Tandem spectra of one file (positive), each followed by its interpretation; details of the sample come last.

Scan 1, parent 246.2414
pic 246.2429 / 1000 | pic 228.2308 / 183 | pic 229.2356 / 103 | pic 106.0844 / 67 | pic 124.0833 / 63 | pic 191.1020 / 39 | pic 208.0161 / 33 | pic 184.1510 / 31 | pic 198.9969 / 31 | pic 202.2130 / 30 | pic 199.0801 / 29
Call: The ion is C14H32NO2+. A better scan would help confirm this. Retention time: 256 s.

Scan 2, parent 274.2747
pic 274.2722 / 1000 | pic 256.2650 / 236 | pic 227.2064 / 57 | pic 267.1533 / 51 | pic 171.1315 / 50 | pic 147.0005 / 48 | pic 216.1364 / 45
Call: Neutral losses: H2O to 256.2650. Tentative formulas, best first: C16H36NO2+ (30% of fragment height). If right, neutral C16H35NO2, [M+H]+. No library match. Retention time: 296 s.

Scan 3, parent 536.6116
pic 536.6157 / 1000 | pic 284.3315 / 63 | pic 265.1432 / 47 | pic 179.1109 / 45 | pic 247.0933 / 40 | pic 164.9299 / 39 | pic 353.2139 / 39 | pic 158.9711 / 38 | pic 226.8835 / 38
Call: Tentative composition C37H78N+. Retention time: 392 s.

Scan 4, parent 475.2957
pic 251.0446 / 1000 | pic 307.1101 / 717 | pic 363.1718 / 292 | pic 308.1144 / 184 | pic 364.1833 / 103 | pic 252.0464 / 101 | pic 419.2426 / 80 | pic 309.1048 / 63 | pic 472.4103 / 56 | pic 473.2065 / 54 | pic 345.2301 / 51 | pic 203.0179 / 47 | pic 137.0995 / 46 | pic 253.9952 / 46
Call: Tentative composition C28H44O4P+. A better scan would help confirm this. Retention time: 421 s.

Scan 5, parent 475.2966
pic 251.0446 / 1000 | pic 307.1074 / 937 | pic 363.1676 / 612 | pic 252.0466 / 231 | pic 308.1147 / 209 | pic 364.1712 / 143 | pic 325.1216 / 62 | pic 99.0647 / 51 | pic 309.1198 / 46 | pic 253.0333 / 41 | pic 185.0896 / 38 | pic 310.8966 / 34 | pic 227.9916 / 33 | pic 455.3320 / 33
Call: Tentative composition C28H44O4P+. A better scan would help confirm this. Retention time: 423 s.

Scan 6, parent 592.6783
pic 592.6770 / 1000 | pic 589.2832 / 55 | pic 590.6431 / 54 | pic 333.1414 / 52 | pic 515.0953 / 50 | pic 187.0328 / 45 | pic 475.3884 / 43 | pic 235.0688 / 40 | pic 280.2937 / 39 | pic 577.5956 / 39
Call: Tentative composition C41H86N+. A better scan would help confirm this. Retention time: 433 s.

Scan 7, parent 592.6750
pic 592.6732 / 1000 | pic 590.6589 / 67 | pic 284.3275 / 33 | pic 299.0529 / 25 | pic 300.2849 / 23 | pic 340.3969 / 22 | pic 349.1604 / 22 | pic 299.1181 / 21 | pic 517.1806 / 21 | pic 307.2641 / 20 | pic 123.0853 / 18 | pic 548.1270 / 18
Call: Tentative composition C41H86N+. Retention time: 442 s.

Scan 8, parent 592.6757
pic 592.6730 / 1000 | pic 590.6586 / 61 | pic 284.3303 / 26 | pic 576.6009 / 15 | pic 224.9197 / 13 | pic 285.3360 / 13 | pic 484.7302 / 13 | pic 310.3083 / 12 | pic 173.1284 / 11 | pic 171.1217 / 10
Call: Tentative composition C41H86N+. Retention time: 459 s.

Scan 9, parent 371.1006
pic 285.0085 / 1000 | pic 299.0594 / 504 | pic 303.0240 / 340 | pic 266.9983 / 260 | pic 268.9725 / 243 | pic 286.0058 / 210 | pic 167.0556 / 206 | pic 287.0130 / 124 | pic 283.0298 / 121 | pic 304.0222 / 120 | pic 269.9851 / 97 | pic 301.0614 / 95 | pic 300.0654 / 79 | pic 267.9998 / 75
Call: Likely siloxane background ion. Retention time: 464 s.

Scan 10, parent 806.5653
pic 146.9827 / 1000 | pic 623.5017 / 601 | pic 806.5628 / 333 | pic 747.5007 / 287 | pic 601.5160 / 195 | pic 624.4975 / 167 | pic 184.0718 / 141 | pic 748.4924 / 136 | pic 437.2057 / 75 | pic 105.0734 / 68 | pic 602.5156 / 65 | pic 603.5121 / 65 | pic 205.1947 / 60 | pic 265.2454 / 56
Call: Tentative composition C44H82NNaO8P+. Retention time: 471 s.
Assigned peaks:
  146.9827 C2H5NaO4P+
  205.1947 C15H25+
  601.5160 C37H70NaO4+
  748.4924 C40H72NNaO8P+ (C4H10 lost)
  806.5628 precursor

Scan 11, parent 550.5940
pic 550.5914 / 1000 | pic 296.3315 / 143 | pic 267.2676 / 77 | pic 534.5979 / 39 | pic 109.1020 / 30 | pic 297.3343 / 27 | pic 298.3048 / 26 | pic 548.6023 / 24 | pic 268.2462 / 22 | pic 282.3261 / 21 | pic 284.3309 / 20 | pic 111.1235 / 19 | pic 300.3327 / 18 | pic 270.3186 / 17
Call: Tentative composition C37H76NO+. A better scan would help confirm this. Retention time: 477 s.

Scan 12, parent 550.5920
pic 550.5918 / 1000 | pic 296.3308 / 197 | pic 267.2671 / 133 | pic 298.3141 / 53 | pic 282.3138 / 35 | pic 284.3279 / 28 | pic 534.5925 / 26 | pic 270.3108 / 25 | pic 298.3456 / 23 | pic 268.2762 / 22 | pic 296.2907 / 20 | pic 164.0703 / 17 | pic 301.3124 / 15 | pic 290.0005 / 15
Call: Tentative composition C37H76NO+. A better scan would help confirm this. Retention time: 478 s.

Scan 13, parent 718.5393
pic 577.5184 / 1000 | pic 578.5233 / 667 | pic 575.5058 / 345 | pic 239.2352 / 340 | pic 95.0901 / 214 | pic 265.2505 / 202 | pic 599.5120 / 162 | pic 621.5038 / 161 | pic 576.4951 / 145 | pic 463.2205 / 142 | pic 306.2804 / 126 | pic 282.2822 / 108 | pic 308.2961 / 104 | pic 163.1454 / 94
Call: The ion is C39H77NO8P+. Retention time: 478 s.

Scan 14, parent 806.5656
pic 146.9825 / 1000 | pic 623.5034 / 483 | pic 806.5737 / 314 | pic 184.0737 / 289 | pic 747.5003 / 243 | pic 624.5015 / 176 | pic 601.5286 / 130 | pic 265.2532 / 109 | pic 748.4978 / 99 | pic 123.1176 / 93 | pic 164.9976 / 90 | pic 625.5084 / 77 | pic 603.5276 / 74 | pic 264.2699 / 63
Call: Tentative composition C46H81NO8P+. Retention time: 481 s.
Assigned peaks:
  123.1176 C9H15+
  184.0737 C5H15NO4P+
  264.2699 C18H34N+
  265.2532 C18H33O+
  624.5015 C40H66NO4+ (C6H15O4P lost)
  747.5003 C43H72O8P+ (C3H9N lost)
  806.5737 precursor

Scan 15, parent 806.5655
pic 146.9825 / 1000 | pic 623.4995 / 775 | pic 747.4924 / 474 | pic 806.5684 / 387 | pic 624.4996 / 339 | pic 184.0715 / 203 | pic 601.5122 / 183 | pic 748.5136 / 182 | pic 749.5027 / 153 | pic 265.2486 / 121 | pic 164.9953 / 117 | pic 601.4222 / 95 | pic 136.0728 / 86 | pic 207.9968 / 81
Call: Tentative composition C46H81NO8P+. Retention time: 482 s.

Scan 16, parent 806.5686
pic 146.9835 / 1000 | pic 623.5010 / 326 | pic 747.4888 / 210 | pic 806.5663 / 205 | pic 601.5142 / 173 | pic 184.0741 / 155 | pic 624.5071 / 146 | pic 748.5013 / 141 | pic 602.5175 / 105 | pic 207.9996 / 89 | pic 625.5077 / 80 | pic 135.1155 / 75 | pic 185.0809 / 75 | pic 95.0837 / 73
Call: Tentative composition C44H82NNaO8P+. Class: Glycerophospholipids. Retention time: 483 s.
Assigned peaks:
  146.9835 C4H4O4P+
  185.0809 C9H13O4+
  207.9996 C3H8NNaO6P+
  748.5013 C41H74NaO8P+•
  806.5663 precursor

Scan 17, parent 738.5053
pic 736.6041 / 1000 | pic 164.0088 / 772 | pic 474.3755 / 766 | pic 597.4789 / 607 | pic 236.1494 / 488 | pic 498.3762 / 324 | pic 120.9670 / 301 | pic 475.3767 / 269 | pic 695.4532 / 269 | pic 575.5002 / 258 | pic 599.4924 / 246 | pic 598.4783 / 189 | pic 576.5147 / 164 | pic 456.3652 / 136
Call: The ion is C39H74NNaO8P+. Retention time: 487 s.
Assigned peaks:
  164.0088 C2H8NNaO4P+
  236.1494 C10H22NO5+
  456.3652 C24H51NNaO5+
  575.5002 C35H68NaO4+ (C4H6NO4P lost)
  695.4532 C36H67NNaO8P+•

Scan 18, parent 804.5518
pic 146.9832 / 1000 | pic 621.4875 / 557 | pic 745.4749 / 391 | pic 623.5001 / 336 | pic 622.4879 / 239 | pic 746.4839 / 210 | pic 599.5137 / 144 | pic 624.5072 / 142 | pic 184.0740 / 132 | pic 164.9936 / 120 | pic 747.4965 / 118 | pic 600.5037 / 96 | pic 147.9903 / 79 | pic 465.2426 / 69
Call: Tentative composition C44H80NNaO8P+. Retention time: 489 s.
Assigned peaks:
  164.9936 C2H7NaO5P+
  465.2426 C25H38O6P+
  599.5137 C34H73NaO4P+
  624.5072 C35H72NNaO4P+ (C9H8O4 lost)
  746.4839 C41H72NaO8P+•
  747.4965 C41H73NaO8P+ (C3H7N lost)

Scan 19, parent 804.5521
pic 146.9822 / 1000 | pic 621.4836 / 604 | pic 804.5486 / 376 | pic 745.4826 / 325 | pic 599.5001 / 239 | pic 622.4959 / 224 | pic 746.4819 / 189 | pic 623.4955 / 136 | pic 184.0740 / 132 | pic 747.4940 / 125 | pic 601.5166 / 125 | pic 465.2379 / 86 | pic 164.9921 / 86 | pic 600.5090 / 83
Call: Tentatively the lipid PC 36:4 (C44H80NO8P, [M+Na]+). Retention time: 492 s.
Assigned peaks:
  146.9822 C2H5NaO4P+
  164.9921 C2H7NaO5P+
  465.2379 C23H39NaO6P+
  599.5001 C37H68NaO4+
  600.5090 C33H72NNaO4P+
  601.5166 C37H70NaO4+
  745.4826 C41H71NaO8P+ (C3H9N lost)
  747.4940 C41H73NaO8P+ (C3H7N lost)
  804.5486 precursor

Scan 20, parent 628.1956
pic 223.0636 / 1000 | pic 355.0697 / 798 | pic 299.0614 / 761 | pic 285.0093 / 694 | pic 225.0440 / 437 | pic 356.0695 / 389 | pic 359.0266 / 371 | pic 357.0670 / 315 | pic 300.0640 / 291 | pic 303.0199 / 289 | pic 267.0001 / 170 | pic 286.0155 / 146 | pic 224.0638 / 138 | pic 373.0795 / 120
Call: Likely siloxane background ion. Retention time: 494 s.

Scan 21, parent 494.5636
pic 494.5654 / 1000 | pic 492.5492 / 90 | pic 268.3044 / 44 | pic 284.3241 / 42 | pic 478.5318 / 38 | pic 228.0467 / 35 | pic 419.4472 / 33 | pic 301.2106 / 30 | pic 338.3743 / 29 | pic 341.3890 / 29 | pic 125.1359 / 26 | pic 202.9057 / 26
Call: Tentative composition C34H72N+. Retention time: 500 s.

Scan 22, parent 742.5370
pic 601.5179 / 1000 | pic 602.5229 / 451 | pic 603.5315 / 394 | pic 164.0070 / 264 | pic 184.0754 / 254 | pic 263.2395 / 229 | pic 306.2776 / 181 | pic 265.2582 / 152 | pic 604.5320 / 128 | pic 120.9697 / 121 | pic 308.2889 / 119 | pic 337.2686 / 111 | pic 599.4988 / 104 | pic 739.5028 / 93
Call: The ion is C41H77NO8P+. A better scan would help confirm this. Retention time: 503 s.
Assigned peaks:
  120.9697 C2H2O4P+
  184.0754 C12H10NO+
  601.5179 C39H69O4+ (C2H8NO4P lost)

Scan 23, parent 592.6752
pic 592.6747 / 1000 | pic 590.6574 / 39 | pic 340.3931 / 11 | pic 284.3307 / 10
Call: The ion is C41H86N+. Retention time: 504 s.

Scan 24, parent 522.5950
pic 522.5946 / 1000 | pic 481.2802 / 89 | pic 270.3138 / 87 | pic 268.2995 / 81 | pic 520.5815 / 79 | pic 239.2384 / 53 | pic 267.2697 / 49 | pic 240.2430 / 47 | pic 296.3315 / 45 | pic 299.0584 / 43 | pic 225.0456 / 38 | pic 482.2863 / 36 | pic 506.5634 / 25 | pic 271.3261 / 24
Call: Tentative composition C36H76N+. Retention time: 510 s.

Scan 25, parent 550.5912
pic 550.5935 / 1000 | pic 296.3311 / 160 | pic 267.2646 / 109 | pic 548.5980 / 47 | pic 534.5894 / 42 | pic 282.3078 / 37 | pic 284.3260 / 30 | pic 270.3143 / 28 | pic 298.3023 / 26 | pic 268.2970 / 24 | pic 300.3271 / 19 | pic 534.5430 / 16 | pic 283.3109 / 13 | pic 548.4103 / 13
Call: Tentative composition C37H76NO+. A better scan would help confirm this. Retention time: 511 s.

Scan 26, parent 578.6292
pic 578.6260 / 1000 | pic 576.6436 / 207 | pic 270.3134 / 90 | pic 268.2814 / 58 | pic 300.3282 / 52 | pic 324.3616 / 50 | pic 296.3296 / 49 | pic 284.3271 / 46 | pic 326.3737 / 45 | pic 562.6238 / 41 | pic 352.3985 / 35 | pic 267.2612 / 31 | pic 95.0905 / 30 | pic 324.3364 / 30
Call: Formula: undetermined. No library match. Retention time: 515 s.

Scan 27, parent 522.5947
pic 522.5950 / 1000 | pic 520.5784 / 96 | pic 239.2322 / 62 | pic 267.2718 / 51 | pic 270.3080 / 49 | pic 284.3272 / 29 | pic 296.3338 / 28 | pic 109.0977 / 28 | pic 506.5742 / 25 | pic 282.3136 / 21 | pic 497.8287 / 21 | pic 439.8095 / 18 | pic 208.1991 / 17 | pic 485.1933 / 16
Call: The ion is C36H76N+. A better scan would help confirm this. Retention time: 527 s.

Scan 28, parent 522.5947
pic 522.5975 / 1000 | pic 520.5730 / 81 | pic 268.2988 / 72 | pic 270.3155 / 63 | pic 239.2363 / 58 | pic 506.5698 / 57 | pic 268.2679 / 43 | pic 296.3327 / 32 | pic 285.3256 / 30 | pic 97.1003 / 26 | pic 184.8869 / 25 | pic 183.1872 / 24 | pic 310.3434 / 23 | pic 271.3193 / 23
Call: Tentative composition C36H76N+. A better scan would help confirm this. Retention time: 528 s.

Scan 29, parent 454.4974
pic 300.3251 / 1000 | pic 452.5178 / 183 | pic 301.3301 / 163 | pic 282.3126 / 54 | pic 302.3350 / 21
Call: Tentative composition C30H64NO+. Retention time: 531 s.
Assigned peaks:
  300.3251 C19H42NO+ (C11H22 lost)

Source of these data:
MS platform: maXis
Method: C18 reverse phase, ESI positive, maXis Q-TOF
Run type: blank
Title: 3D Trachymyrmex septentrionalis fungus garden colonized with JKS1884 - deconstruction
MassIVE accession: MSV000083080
